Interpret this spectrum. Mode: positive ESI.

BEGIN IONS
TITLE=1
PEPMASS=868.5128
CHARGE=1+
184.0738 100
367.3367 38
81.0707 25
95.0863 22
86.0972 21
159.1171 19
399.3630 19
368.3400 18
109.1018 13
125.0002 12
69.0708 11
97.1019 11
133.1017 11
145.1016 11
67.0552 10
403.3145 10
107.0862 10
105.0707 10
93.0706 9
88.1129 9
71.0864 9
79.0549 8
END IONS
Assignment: Fragments with one fitting formula: 145.1016 C11H13+, 133.1017 C10H13+, 109.1018 C8H13+, 107.0862 C8H11+, 105.0707 C8H9+, 97.1019 C7H13+, 95.0863 C7H11+, 93.0706 C7H9+, 88.1129 C5H14N+, 86.0972 C5H12N+, 81.0707 C6H9+, 79.0549 C6H7+, 71.0864 C5H11+, 69.0708 C5H9+, 67.0552 C5H7+. tR 915 s.

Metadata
Sample origin: Homo sapiens
Mass spectrometer: Q-Exactive
Preparation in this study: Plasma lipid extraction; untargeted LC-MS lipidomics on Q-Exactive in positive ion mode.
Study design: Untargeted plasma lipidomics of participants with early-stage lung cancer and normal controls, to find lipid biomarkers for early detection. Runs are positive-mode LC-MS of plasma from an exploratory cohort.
Clinical group: early-stage lung cancer
Material: plasma
Method: positive mode LC-MS, Q-Exactive
Dataset: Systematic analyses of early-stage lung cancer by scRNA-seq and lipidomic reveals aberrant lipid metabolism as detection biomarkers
